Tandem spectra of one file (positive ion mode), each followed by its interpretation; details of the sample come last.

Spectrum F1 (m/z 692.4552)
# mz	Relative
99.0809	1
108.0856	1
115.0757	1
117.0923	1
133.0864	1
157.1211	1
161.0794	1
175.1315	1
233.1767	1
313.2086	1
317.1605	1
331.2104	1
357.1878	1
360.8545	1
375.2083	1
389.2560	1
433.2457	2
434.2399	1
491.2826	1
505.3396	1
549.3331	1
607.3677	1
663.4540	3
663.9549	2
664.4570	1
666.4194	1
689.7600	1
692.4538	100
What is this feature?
Small ions: 133.0864 C6H13O3+, 115.0757 C6H11O2+, 99.0809 C6H11O+. No confident formula. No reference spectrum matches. Retention time: 8.3 min.

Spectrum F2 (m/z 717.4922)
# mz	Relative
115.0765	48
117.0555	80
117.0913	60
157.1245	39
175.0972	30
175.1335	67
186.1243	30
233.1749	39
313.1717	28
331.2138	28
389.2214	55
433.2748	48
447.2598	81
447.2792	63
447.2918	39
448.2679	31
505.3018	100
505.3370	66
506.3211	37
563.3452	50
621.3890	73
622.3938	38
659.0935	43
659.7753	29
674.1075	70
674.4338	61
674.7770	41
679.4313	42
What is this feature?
Small ions: 117.0913 C6H13O2+, 117.0555 C5H9O3+. No confident formula. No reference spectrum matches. Retention time: 8.8 min.

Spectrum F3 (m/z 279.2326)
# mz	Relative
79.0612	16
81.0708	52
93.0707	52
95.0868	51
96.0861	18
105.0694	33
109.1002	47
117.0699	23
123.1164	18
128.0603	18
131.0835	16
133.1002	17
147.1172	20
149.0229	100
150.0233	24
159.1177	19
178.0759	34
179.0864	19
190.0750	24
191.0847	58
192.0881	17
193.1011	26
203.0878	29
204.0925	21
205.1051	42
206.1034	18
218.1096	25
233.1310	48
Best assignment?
Tentative composition C18H31O2+. Much of the strong signal is not assigned to this ion. Retention time: 7.7 min.

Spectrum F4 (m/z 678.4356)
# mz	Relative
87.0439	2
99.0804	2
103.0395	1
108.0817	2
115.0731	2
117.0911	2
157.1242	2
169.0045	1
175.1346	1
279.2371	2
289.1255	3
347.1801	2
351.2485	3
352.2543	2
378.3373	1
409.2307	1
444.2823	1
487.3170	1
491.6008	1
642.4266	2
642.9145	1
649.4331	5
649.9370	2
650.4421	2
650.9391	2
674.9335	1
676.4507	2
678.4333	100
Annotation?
Neutral losses: CO to 650.4421. Small ions: 117.0911 C6H13O2+, 103.0395 C4H7O3+, 87.0439 C4H7O2+. No confident formula. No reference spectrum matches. Retention time: 7.9 min.

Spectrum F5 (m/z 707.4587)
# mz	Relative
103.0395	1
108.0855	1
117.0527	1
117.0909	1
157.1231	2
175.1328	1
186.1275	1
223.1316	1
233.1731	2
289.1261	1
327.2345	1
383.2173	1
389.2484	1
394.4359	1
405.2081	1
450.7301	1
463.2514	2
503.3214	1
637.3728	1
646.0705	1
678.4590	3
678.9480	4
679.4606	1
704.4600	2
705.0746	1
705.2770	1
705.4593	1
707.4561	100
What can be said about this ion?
Small ions: 157.1231 C9H17O2+, 103.0395 C4H7O3+. No confident formula. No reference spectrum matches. Retention time: 8.1 min.

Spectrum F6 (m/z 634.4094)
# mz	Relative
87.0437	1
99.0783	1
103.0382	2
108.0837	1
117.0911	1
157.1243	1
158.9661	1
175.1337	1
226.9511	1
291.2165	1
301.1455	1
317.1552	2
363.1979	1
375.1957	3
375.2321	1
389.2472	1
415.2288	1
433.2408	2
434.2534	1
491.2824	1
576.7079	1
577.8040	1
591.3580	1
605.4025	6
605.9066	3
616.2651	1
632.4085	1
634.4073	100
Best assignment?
Small ions: 117.0911 C6H13O2+, 103.0382 C4H7O3+, 87.0437 C4H7O2+. No confident formula. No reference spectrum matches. Retention time: 7.9 min.

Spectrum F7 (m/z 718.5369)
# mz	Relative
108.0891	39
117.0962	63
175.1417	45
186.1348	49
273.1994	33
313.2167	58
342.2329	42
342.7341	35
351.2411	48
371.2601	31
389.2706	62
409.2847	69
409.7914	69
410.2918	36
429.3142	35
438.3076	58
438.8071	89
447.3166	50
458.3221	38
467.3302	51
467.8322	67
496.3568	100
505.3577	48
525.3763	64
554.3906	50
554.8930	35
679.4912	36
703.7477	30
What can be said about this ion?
Tentative composition C39H77NO8P+. A better scan would help confirm this. Retention time: 11.5 min.

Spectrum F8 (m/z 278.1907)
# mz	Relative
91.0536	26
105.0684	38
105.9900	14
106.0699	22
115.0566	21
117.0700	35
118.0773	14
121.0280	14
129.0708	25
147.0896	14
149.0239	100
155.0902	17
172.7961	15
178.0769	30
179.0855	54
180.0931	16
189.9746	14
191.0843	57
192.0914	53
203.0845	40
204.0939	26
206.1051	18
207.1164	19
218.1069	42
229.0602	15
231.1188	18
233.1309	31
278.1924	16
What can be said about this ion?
The ion is C20H24N+. Much of the strong signal is not assigned to this ion. Retention time: 8.0 min.

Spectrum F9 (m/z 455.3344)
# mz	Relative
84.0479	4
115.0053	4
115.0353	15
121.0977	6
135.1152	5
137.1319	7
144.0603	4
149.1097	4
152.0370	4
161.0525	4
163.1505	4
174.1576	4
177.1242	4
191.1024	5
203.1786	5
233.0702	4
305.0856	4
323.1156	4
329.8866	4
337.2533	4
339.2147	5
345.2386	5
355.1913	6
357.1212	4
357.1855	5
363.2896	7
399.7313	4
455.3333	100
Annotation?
Tentative composition C24H48NaO6+. A better scan would help confirm this. Retention time: 7.3 min.

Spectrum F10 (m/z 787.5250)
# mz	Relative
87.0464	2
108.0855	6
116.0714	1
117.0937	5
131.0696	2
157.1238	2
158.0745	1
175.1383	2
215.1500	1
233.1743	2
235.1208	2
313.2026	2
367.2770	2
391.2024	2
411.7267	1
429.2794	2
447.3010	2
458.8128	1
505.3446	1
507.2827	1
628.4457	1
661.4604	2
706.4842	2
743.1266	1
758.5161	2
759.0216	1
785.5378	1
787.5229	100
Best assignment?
Small ions: 116.0714 C5H10NO2+. No confident formula. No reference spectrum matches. Retention time: 8.4 min.

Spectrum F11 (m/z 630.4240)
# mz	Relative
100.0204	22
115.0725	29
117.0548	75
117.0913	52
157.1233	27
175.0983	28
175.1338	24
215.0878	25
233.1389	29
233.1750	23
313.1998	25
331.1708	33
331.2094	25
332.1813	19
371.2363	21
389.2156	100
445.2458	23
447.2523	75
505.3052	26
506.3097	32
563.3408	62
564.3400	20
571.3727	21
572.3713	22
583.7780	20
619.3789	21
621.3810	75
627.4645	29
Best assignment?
Small ions: 117.0913 C6H13O2+, 117.0548 C5H9O3+. No confident formula. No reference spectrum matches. Retention time: 8.2 min.

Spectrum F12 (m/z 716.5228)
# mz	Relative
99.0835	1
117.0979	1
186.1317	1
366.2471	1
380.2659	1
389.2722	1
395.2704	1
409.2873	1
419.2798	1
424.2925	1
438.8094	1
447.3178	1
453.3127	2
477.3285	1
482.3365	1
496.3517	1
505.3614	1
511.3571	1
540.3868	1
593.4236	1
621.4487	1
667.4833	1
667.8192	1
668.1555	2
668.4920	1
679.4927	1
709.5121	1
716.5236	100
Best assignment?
Tentative composition C39H75NO8P+. Retention time: 10.8 min.

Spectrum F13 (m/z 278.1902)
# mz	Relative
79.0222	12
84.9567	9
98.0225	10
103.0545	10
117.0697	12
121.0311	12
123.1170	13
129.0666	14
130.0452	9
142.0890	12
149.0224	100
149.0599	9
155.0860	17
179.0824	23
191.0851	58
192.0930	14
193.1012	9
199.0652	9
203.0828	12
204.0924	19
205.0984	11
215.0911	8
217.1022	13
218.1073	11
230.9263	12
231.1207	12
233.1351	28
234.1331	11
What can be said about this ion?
The ion is C20H24N+. Much of the strong signal is not assigned to this ion. Retention time: 7.4 min.

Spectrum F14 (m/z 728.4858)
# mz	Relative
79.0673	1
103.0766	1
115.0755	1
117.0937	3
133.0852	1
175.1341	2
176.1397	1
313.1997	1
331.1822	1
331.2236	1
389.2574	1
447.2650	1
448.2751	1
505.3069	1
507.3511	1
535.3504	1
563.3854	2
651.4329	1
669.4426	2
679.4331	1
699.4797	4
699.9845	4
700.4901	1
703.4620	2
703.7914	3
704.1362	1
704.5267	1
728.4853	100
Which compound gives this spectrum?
Neutral losses: CO to 700.4901. Small ions: 115.0755 C6H11O2+. No confident formula. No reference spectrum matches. Retention time: 8.8 min.

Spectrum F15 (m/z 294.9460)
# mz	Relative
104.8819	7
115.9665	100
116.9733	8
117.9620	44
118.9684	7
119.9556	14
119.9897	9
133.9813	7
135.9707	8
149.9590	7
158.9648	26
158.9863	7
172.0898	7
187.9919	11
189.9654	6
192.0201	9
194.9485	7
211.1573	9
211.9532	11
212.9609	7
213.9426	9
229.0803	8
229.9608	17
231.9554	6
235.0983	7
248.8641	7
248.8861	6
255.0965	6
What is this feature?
Reads as inorganic or metal-containing ion. Retention time: 12.2 min.

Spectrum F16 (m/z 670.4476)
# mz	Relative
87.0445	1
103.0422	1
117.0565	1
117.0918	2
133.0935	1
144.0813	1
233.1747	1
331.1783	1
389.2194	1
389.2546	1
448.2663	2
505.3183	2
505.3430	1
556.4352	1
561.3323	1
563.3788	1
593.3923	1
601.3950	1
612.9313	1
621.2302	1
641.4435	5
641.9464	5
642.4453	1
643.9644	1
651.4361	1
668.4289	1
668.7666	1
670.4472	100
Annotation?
Small ions: 144.0813 C10H10N+, 117.0918 C6H13O2+, 87.0445 C4H7O2+. No confident formula. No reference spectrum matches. Retention time: 8.4 min.

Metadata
Organism or sample type: Mus musculus
MS platform: maXis
Sample: time: day after treatment: d8; treatment stage: Post-treatment; method: C18 reverse phase, positive ESI LC-MS/MS; material: feces; treatment: 6SL in drinking water
